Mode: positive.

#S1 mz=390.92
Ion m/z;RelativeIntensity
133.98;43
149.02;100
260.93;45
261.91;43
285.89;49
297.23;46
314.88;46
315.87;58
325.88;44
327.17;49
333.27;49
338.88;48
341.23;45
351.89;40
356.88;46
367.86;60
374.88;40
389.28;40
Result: Likely inorganic or metal-containing ion. Estimated probability 0.65. RT 139 s.

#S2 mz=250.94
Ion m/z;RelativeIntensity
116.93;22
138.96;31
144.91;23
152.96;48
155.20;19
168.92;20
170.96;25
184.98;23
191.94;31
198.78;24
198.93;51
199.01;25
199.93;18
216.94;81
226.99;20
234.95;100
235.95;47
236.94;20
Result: Likely inorganic or metal-containing ion. Estimated probability 0.65. RT 142 s.

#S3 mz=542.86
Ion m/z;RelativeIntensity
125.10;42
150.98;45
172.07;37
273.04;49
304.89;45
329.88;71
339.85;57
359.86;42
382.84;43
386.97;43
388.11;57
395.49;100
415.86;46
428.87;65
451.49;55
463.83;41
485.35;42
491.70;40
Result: Likely inorganic or metal-containing ion. Estimated probability 0.65. RT 176 s.

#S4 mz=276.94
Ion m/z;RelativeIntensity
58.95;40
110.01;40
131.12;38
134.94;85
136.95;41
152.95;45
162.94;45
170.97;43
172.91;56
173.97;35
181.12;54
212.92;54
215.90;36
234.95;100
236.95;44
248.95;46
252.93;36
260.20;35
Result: Likely inorganic or metal-containing ion. Estimated probability 0.65. RT 184 s.

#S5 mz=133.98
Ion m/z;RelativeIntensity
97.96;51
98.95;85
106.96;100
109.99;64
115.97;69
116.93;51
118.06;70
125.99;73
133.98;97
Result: Likely inorganic or metal-containing ion. Estimated probability 0.65. RT 187 s.

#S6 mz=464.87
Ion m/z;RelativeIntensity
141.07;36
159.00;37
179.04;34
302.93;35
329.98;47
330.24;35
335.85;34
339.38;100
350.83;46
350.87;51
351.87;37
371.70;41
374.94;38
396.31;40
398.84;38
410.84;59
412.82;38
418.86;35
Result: Likely inorganic or metal-containing ion. Estimated probability 0.65. RT 190 s.

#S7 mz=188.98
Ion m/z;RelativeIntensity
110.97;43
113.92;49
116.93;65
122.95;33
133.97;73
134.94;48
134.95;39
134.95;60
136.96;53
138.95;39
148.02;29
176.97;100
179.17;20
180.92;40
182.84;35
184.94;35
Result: Likely inorganic or metal-containing ion. Estimated probability 0.65. RT 243 s.

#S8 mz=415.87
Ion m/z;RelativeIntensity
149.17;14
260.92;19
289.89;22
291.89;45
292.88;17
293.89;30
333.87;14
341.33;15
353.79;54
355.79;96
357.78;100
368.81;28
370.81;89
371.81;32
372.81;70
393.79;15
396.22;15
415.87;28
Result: Likely inorganic or metal-containing ion. Estimated probability 0.65. RT 243 s.

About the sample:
Study organism: Bryozoan and Tunicates
Mass spectrometer: maXis
Preparation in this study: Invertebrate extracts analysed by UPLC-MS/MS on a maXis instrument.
Study design: Extracts of bryozoan and tunicate invertebrates from a reef were profiled by UPLC-MS/MS for molecular networking.
Sample: method: UPLC-MS/MS, maXis; material: invertebrate extract (bryozoan or tunicate)
Title: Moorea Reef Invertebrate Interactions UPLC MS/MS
